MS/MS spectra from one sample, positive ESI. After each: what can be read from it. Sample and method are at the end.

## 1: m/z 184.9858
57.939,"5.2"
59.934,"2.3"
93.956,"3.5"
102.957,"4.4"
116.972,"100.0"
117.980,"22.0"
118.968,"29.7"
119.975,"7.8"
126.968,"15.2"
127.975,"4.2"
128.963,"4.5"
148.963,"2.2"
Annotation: Likely inorganic or metal-containing ion. tR 12.2 min.

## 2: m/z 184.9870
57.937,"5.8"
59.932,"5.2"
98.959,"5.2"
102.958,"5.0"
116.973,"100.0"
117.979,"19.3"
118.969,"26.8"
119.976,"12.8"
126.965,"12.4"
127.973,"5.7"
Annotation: Likely inorganic or metal-containing ion. tR 11.6 min.

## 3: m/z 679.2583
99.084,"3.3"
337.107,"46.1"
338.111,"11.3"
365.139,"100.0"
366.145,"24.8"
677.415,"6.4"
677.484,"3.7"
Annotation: Tentative formulas, best first: C33H43O15+ 0.21; C40H39O10+ 0.10. tR 9.7 min.

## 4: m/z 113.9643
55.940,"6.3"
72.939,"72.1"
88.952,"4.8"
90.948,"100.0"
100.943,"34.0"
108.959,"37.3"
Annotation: Likely inorganic or metal-containing ion. tR 12.4 min.

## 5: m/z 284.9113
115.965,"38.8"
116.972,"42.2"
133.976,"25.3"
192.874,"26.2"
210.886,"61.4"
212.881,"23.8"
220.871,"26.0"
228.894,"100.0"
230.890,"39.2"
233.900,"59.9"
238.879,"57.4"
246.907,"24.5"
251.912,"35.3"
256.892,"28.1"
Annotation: Likely inorganic or metal-containing ion. tR 10.9 min.

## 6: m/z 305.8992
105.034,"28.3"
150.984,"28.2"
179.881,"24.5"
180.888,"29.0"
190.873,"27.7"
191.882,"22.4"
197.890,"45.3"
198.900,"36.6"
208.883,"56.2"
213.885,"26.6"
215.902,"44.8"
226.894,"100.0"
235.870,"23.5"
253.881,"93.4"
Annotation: Likely inorganic or metal-containing ion. tR 12.4 min.

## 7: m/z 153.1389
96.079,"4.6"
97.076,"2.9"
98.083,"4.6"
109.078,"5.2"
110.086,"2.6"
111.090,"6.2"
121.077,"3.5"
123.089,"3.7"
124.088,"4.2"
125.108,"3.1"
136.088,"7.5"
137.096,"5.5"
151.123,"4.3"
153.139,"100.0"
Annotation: The ion is C9H17N2+. tR 12.2 min.

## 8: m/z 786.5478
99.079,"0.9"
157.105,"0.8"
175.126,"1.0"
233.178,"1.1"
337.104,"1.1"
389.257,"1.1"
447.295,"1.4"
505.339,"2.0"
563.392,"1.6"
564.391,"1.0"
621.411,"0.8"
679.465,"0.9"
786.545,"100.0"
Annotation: Tentative composition C44H78NNaO7P+. Another ion of the same compound would help confirm this. tR 9.6 min.

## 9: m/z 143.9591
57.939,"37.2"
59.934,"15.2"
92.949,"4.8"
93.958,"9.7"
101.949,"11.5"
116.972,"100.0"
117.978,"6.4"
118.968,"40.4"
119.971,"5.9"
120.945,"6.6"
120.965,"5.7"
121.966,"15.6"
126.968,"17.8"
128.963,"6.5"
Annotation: Likely inorganic or metal-containing ion. tR 12.2 min.

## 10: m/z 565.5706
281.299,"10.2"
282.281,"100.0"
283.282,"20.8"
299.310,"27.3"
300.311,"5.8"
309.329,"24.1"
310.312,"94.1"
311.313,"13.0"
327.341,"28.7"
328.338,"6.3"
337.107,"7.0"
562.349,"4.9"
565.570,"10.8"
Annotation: [M+H]+ of C36H72N2O2; probably N-[2-(hexadecanoylamino)ethyl]octadecanamide, CCCCCCCCCCCCCCCCCC(=O)NCCNC(=O)CCCCCCCCCCCCCCC or a near isomer. Likely class: Fatty Acyls. tR 9.7 min.
Peak formulas, by exact mass: 281.299 C18H37N2+; 282.281 C18H36NO+; 309.329 C20H41N2+; 310.312 C20H40NO+; 327.341 C20H43N2O+; 565.570 C36H73N2O2+ (precursor)
Ranked candidates for C36H72N2O2 [M+H]+: N-[2-(hexadecanoylamino)ethyl]octadecanamide, CCCCCCCCCCCCCCCCCC(=O)NCCNC(=O)CCCCCCCCCCCCCCC (0.73); something else (0.27)

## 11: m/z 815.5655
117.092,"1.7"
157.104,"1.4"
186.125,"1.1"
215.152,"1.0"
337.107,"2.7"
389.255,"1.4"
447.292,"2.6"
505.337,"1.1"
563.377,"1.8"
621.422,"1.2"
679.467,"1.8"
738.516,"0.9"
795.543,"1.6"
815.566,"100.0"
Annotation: Tentative composition C46H81NaO8P+. Another ion of the same compound would help confirm this. tR 9.8 min.
Peak formulas, by exact mass: 117.092 C6H13O2+; 505.337 C28H51NaO4P+; 815.566 C46H81NaO8P+ (precursor)

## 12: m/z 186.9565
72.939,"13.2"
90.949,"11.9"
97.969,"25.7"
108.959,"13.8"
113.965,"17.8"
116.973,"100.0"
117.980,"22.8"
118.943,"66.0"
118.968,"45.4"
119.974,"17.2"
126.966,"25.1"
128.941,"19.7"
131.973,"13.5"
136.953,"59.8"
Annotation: Likely inorganic or metal-containing ion. tR 12.4 min.

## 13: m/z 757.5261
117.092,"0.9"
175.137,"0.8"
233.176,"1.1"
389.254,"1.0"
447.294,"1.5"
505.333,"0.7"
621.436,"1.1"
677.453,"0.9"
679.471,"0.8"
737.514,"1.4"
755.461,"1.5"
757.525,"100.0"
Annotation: Tentative composition C42H75N2NaO6P+. Another ion of the same compound would help confirm this. tR 9.4 min.
Peak formulas, by exact mass: 117.092 C6H13O2+; 757.525 C42H75N2NaO6P+ (precursor)

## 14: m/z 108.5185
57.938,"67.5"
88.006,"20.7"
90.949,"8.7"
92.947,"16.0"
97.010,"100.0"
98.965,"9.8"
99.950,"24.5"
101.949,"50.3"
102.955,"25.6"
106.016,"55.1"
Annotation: Likely inorganic or metal-containing ion. This scan alone may not settle the call. tR 12.2 min.

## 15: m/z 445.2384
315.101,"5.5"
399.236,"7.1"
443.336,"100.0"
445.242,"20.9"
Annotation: Tentative composition C20H39NaO7P+. This scan alone may not settle the call. Much of the strong signal is not assigned to this ion. tR 11.2 min.

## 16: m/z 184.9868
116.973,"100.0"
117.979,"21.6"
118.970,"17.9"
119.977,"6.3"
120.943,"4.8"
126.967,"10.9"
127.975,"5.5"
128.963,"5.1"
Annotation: Likely inorganic or metal-containing ion. tR 11.1 min.

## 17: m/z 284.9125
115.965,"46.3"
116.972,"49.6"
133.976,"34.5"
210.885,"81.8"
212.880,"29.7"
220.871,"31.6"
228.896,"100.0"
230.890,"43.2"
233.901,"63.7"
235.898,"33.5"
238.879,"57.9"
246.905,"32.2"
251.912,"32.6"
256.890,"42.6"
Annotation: Likely inorganic or metal-containing ion. tR 10.4 min.

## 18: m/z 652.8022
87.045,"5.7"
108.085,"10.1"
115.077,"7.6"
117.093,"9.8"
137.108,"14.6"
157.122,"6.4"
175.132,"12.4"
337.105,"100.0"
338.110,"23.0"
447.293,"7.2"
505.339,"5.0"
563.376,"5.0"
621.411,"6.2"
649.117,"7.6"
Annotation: Small ions: 117.093 C6H13O2+, 87.045 C4H7O2+. tR 11.1 min.

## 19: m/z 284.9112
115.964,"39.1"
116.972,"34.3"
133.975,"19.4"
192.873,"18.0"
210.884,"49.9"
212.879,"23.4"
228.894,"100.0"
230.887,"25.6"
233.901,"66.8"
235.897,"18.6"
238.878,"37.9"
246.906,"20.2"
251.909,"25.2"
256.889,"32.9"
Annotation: Likely inorganic or metal-containing ion. tR 12.0 min.

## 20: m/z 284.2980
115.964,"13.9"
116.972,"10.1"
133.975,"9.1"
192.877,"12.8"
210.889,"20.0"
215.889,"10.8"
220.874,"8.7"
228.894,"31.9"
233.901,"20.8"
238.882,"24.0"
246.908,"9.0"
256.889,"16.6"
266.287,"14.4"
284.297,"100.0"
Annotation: Likely inorganic or metal-containing ion. tR 9.3 min.

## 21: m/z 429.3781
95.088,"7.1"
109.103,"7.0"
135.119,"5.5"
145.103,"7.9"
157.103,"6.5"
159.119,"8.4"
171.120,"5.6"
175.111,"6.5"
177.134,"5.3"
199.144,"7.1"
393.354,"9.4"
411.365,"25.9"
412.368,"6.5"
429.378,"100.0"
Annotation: C29H49O2+; most likely C29H48O2 as [M+H]+. No structure assigned. Likely class: Steroids and steroid derivatives. This scan alone may not settle the call. tR 9.4 min.
Peak formulas, by exact mass: 109.103 C8H13+; 135.119 C10H15+; 145.103 C11H13+; 157.103 C12H13+; 175.111 C12H15O+; 393.354 C29H45+ loss of 2 H2O; 411.365 C29H47O+ loss of H2O; 429.378 C29H49O2+ (precursor)
Ranked candidates for C29H48O2 [M+H]+: CCC(CCC(C)C1CCC2C3C(=O)C=C4CC(O)CCC4(C)C3CCC12C)C(C)C (0.25); CCC(CCC(C)C1CCC2C3C(C=O)=C4CC(O)CCC4(C)C3CCC12C)C(C)C (0.07); Stigmastane-3,6-dione, CCC(CCC(C)C1CCC2C3CC(=O)C4CC(=O)CCC4(C)C3CCC12C)C(C)C (0.04); CCC(CCC(C)C1CCC2C3C(=O)C(=O)C4CCCCC4(C)C3CCC12C)C(C)C (0.03); something else (0.61)

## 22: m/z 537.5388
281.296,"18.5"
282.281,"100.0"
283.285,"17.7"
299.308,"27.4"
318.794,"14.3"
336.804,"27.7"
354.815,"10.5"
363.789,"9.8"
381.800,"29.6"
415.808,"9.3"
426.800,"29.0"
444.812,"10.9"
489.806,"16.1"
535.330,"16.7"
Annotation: Tentatively N-[2-(hexadecanoylamino)ethyl]hexadecanamide, CCCCCCCCCCCCCCCC(=O)NCCNC(=O)CCCCCCCCCCCCCCC or a related isomer (C34H68N2O2, [M+H]+). tR 11.3 min.

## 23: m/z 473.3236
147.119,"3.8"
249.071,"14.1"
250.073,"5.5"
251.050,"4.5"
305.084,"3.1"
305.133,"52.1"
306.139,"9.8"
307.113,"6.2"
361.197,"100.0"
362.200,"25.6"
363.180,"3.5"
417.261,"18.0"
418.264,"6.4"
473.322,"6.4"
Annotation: Tentative composition C29H46O3P+. This scan alone may not settle the call. tR 9.3 min.
Peak formulas, by exact mass: 305.133 C17H22O3P+; 361.197 C21H30O3P+; 417.261 C25H38O3P+ loss of C4H8; 473.322 C29H46O3P+ (precursor)
Ranked candidates for C29H45O3P [M+H]+: CC(C)(C)c1ccc(OP(C)(=O)Oc2ccc(C(C)(C)C)cc2C(C)(C)C)c(C(C)(C)C)c1 (0.16); bis(2,4-ditert-butylphenyl) methyl phosphite, COP(Oc1ccc(C(C)(C)C)cc1C(C)(C)C)Oc1ccc(C(C)(C)C)cc1C(C)(C)C (0.09); Cc1cc(C(C)(C)C)c(OP(O)Oc2ccc(C(C)(C)C)cc2C(C)(C)C)c(C(C)(C)C)c1 (0.07); something else (0.68)

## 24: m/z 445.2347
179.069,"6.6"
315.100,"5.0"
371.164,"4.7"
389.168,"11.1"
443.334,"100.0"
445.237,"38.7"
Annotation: Tentative composition C20H39NaO7P+. Much of the strong signal is not assigned to this ion. tR 11.8 min.

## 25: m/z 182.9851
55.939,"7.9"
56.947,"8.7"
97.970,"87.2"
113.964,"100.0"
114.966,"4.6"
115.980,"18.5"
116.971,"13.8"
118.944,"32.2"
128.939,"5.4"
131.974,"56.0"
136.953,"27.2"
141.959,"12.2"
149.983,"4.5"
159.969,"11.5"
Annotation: Likely inorganic or metal-containing ion. tR 12.4 min.

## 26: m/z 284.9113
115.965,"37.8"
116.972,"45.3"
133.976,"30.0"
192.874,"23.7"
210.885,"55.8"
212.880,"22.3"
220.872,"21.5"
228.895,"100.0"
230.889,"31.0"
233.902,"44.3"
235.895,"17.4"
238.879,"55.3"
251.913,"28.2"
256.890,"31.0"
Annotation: Likely inorganic or metal-containing ion. tR 11.5 min.

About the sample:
Species: Homo sapiens
Acquired on: maXis
Preparation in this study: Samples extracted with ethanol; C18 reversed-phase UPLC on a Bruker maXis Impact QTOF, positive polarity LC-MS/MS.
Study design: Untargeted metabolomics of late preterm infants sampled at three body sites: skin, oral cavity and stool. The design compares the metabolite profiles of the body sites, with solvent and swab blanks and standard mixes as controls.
This injection: clinical group: healthy late preterm infant; method: C18 RP-UPLC maXis Impact positive mode; material: skin swab
